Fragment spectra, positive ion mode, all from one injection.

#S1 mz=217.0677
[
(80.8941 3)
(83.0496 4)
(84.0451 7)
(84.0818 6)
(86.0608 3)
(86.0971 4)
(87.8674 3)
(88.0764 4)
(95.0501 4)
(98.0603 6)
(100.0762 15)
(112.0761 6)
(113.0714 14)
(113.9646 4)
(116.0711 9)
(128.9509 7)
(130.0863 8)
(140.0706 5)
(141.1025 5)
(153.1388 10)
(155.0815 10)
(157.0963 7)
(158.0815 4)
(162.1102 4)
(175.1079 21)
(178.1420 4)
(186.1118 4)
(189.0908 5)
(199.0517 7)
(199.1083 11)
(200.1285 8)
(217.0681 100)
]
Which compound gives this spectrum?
No formula scored well. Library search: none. tR 0.8 min.

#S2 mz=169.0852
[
(79.0550 8) C6H7+ loss of C3H6O3
(81.0344 5) C5H5O+ loss of C4H8O2
(81.0706 29) C6H9+ loss of C3H4O3
(83.0499 4) C5H7O+ loss of C4H6O2
(85.0296 4) C4H5O2+ loss of C5H8O
(93.0706 5) C7H9+ loss of C2H4O3
(95.0497 21) C6H7O+ loss of C3H6O2
(95.0864 12) C7H11+ loss of C2H2O3
(105.0706 7) C8H9+ loss of CH2O2 + H2O
(109.0288 16) C6H5O2+ loss of C3H8O
(109.0653 68) C7H9O+ loss of C2H4O2
(111.0445 20) C6H7O2+ loss of C3H6O
(123.0446 14) C7H7O2+ loss of C2H6O
(123.0807 43) C8H11O+ loss of CH2O2
(124.0764 5)
(125.0602 6) C7H9O2+ loss of C2H4O
(127.0396 6) C6H7O3+ loss of C3H6
(127.0759 9) C7H11O2+ loss of C2H2O
(137.0240 10)
(141.0551 11) C7H9O3+ loss of C2H4
(141.0915 4) C8H13O2+ loss of CO
(151.0396 7)
(151.0506 7)
(151.0757 14) C9H11O2+ loss of H2O
(152.0343 39)
(152.0706 4)
(155.0340 100)
(169.0853 88) precursor
]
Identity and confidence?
Best ion formula, uncertain: C9H13O3+. Confidence 0.84. tR 2.7 min.

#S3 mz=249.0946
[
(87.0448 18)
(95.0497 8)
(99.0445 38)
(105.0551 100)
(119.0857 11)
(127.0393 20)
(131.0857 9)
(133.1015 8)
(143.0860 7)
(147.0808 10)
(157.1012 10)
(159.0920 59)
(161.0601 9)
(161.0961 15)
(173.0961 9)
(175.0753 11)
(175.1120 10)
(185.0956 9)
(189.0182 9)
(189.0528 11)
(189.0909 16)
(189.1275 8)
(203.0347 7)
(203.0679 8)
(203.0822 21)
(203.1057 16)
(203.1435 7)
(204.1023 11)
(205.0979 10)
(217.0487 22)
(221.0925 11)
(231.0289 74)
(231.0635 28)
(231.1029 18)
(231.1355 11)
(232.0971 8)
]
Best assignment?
Small ions: 157.1012 C12H13+, 143.0860 C11H11+, 133.1015 C10H13+, 131.0857 C10H11+, 119.0857 C9H11+, 105.0551 C4H9O3+, 87.0448 C4H7O2+. No formula scored well. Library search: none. tR 3.2 min.

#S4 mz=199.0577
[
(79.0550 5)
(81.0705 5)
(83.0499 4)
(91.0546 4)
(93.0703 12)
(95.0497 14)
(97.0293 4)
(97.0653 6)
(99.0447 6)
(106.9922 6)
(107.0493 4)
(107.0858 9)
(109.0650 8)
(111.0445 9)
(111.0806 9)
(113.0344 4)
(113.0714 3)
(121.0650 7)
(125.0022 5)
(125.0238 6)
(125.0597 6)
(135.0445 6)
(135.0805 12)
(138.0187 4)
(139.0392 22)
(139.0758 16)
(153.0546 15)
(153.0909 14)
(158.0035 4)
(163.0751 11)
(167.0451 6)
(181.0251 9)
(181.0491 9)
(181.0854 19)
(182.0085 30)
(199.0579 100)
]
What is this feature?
The ion is C7H12NaO5+. This ion alone may not settle the call. tR 2.4 min.

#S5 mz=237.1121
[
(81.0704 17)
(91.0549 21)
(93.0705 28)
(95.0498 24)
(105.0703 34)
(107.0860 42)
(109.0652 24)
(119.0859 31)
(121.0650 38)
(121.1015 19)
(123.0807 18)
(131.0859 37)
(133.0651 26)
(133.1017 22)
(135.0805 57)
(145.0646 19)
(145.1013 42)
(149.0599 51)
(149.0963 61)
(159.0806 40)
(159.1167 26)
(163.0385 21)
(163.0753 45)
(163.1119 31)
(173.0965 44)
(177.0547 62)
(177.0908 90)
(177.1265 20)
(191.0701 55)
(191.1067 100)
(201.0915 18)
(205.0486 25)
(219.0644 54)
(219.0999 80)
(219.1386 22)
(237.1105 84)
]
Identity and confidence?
Precursor loses CH2O2 to 191.1067, C2H6O to 191.0701, C2H4O2 to 177.0908, CH2O2 + H2O to 173.0965. Small ions: 145.1013 C11H13+, 133.1017 C10H13+, 131.0859 C10H11+, 121.1015 C9H13+, 119.0859 C9H11+, 107.0860 C8H11+, 105.0703 C8H9+, 93.0705 C7H9+, 91.0549 C7H7+, 81.0704 C6H9+. Possible markers: 91.0549 (benzyl or tropylium). No formula scored well. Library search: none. tR 3.3 min.

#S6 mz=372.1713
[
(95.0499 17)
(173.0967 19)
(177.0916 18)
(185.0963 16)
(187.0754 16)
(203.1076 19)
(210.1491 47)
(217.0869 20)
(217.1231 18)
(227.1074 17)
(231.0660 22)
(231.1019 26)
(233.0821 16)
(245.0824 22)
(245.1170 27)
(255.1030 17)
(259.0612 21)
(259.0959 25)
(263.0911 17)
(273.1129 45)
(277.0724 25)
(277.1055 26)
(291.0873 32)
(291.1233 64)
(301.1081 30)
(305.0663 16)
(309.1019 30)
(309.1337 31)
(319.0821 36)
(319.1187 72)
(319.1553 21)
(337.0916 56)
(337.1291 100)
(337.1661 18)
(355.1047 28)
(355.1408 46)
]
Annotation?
Reads as metal adduct ion. Confidence 0.80. tR 3.1 min.

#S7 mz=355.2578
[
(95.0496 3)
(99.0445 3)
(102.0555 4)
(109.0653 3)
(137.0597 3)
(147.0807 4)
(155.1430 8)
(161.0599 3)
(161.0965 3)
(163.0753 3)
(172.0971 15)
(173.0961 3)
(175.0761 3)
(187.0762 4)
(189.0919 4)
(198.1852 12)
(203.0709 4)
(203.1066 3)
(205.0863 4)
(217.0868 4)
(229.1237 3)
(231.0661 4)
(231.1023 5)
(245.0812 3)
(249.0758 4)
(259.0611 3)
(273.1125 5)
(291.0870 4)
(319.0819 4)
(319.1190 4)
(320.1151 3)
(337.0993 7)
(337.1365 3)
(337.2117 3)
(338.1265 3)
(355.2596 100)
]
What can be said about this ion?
Small ions: 102.0555 C4H8NO2+. Tentative formulas, best first: C19H35N2O4+ (49% of fragment height). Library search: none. tR 3.0 min.

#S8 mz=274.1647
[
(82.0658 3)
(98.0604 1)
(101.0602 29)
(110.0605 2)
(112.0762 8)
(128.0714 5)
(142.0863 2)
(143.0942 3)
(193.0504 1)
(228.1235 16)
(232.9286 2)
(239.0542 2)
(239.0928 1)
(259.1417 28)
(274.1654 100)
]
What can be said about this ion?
Precursor loses C2H6O to 228.1235. Tentative formulas, best first: C13H24NO5+ (79% of fragment height). The first would be C13H23NO5 as [M+H]+. If C13H24NO5+: main product ions: 228.1235 C11H18NO4+, 142.0863 C7H12NO2+, 128.0714 C6H10NO2+, 112.0762 C6H10NO+, 110.0605 C6H8NO+, 101.0602 C5H9O2+, 98.0604 C5H8NO+, 82.0658 C5H8N+. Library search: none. tR 1.4 min.

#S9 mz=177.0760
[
(87.0447 27) C4H7O2+ loss of C3H6O3
(88.9691 5)
(105.0551 100) C4H9O3+ loss of C3H4O2
(107.9509 5)
(128.9510 30)
(135.9456 13)
(146.9615 10)
(153.9559 4)
]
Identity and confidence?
C7H13O5+; most likely C7H12O5 as [M+H]+. No structure assigned. Confidence 0.86. tR 2.4 min.
Possible structures for C7H12O5 [M+H]+ (probability): 2-(3-hydroxybutanoyloxy)propanoic acid, CC(O)CC(=O)OC(C)C(=O)O (in silico) 8%; (1-methoxy-1-oxopropan-2-yl) 2-hydroxypropanoate, COC(=O)C(C)OC(=O)C(C)O 7%; 3-(3-hydroxypropanoyloxy)butanoic acid, CC(CC(=O)O)OC(=O)CCO 6%; 3-(3-hydroxybutanoyloxy)propanoic acid, CC(O)CC(=O)OCCC(=O)O 4%; not listed 75%

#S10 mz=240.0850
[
(81.0705 1) C6H9+ loss of C5H5NO5
(87.0447 4) C4H7O2+ loss of C7H7NO3
(88.0397 2) C3H6NO2+ loss of C8H8O3
(109.0654 1) C7H9O+ loss of C4H5NO4
(124.0758 1) C7H10NO+ loss of C4H4O4
(136.0759 2) C8H10NO+ loss of C3H4O4
(137.0600 9) C8H9O2+ loss of C3H5NO3
(138.0551 1) C7H8NO2+ loss of C4H6O3
(140.0705 1) C7H10NO2+ loss of C4H4O3
(148.0758 1) C9H10NO+ loss of C2H4O4
(152.0697 1)
(162.0535 1)
(164.0696 1)
(165.0547 9) C9H9O3+ loss of C2H5NO2
(166.0862 2) C9H12NO2+ loss of C2H2O3
(176.1068 1)
(177.0549 1) C10H9O3+ loss of CH5NO2
(180.0642 4)
(180.1003 4)
(190.0498 1) C10H8NO3+ loss of CH6O2
(194.0444 1) C9H8NO4+ loss of C2H6O
(194.0808 7) C10H12NO3+ loss of CH2O2
(194.1176 2)
(196.1699 2)
(204.0648 2)
(204.1024 1)
(205.0863 1)
(208.0591 6)
(208.0963 3)
(222.0218 1)
(222.0424 1)
(222.0764 10) C11H12NO4+ loss of H2O
(222.1123 9)
(222.1481 1)
(223.0961 2)
(240.0865 100) precursor
]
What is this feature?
Best ion formula, uncertain: C11H14NO5+. This scan alone may not settle the call. Confidence 0.61. tR 2.8 min.

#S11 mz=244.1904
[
(82.0659 2) C5H8N+ loss of C8H18O3
(93.0704 2) C7H9+ loss of C6H17NO3
(121.0653 2) C8H9O+ loss of C5H17NO2
(142.0866 11) C7H12NO2+ loss of C6H14O
(149.0602 5)
(152.1435 3) C10H18N+ loss of C3H8O3
(163.0755 3)
(166.0855 3)
(166.1593 16) C11H20N+ loss of C2H6O3
(167.0705 7)
(170.0812 3)
(181.0861 12)
(184.0962 3)
(184.1698 54) C11H22NO+ loss of C2H4O2
(191.1069 4)
(209.0809 6)
(209.1172 4)
(212.0916 5)
(226.1078 2)
(226.1803 34) C13H24NO2+ loss of H2O
(227.0915 9)
(227.1258 3)
(244.1910 100) precursor
]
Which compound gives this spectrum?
C13H26NO3+; most likely C13H25NO3 as [M+H]+. No structure assigned. Confidence 0.82. tR 3.1 min.
Possible structures for C13H25NO3 [M+H]+ (probability): 11-acetamidoundecanoic acid, CC(=O)NCCCCCCCCCCC(=O)O 18%; 10-acetamido-3-methyldecanoic acid, CC(=O)NCCCCCCCC(C)CC(=O)O 3%; not listed 79%

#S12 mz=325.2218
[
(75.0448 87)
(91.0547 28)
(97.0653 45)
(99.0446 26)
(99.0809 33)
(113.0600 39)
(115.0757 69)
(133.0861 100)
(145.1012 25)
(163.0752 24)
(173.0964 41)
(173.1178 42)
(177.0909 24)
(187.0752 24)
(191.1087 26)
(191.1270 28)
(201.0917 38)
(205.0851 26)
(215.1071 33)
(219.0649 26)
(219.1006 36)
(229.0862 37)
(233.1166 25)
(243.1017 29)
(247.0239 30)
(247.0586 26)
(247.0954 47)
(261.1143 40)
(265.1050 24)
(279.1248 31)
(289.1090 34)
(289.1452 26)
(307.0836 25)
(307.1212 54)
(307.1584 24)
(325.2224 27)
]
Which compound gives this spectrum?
Best ion formula, uncertain: C15H33O7+. tR 3.3 min.

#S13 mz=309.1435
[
(189.1024 2) C11H13N2O+ loss of C4H8O4
(207.1125 8) C11H15N2O2+ loss of C4H6O3
(219.1121 2)
(231.1134 1) C13H15N2O2+ loss of C2H6O3
(236.1152 1)
(237.1239 12) C12H17N2O3+ loss of C3H4O2
(247.1086 3) C13H15N2O3+ loss of C2H6O2
(248.1158 6) C13H16N2O3+•
(249.1240 6) C13H17N2O3+ loss of C2H4O2
(273.1232 2) C15H17N2O3+ loss of 2 H2O
(279.1460 1)
(291.0984 3)
(291.1339 23) C15H19N2O4+ loss of H2O
(309.1447 100) precursor
]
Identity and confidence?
Best ion formula, uncertain: C15H21N2O5+. Confidence 0.72. tR 1.2 min.

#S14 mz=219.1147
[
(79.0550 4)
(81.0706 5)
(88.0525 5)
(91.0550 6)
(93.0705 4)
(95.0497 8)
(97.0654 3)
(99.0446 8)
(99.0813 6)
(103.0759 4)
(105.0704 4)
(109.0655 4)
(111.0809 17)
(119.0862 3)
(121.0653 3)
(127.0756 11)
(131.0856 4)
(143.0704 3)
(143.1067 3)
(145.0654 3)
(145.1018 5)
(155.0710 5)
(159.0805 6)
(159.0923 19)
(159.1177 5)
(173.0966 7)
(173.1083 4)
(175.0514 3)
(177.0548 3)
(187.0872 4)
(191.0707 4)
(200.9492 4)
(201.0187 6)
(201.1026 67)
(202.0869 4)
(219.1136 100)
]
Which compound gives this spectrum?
Small ions: 159.0923 C10H11N2+, 145.1018 C11H13+, 131.0856 C10H11+, 105.0704 C8H9+, 99.0813 C6H11O+, 93.0705 C7H9+, 91.0550 C7H7+, 81.0706 C6H9+, 79.0550 C6H7+. Possible markers: 159.0923 (tryptophan immonium). No formula scored well. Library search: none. tR 2.9 min.

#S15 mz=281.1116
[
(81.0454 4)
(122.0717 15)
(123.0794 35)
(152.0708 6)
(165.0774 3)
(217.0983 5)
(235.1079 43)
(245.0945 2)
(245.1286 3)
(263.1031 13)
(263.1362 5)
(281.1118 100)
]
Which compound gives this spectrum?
Precursor loses H2O to 263.1031, CH2O2 to 235.1079, C5H7NO3 to 152.0708. Small ions: 81.0454 C4H5N2+. No formula scored well. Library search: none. tR 1.1 min.

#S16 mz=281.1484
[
(99.0450 3) C5H7O2+ loss of C9H14N2O2
(107.0860 3) C8H11+ loss of C6H10N2O4
(147.0808 3) C10H11O+ loss of C4H10N2O3
(149.0604 3) C9H9O2+ loss of C5H12N2O2
(161.0601 4) C10H9O2+ loss of C4H12N2O2
(163.0757 5) C10H11O2+ loss of C4H10N2O2
(175.0757 5) C11H11O2+ loss of C3H10N2O2
(189.0549 4) C11H9O3+ loss of C3H12N2O
(189.1037 13) C11H13N2O+ loss of C3H8O3
(203.1198 7) C12H15N2O+ loss of C2H6O3
(217.0508 4)
(217.0876 4) C13H13O3+ loss of CH8N2O
(218.0824 2) C12H12NO3+ loss of C2H9NO
(221.0451 3)
(221.1294 4) C12H17N2O2+ loss of C2H4O2
(231.0781 3)
(231.1136 5) C13H15N2O2+ loss of CH6O2
(235.0603 4)
(235.1446 4) C13H19N2O2+ loss of CH2O2
(245.0450 2)
(245.1273 3)
(249.0876 3)
(249.1232 3) C13H17N2O3+ loss of CH4O
(263.0194 7)
(263.0560 4)
(263.1034 10)
(263.1397 56) C14H19N2O3+ loss of H2O
(264.0883 4)
(281.1491 100) precursor
]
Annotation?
The ion is C14H21N2O4+. This scan alone may not settle the call. Confidence 0.90. tR 2.6 min.

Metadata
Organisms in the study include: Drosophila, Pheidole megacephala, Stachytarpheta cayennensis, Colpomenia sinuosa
MS platform: Q Exactive
Preparation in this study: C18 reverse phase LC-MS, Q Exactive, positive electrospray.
Latitude and longitude as deposited: 21.64 N, 158.06 W
Method: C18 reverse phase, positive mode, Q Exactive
Extract: methanol (100%)
Material: seawater dissolved organic matter
Study: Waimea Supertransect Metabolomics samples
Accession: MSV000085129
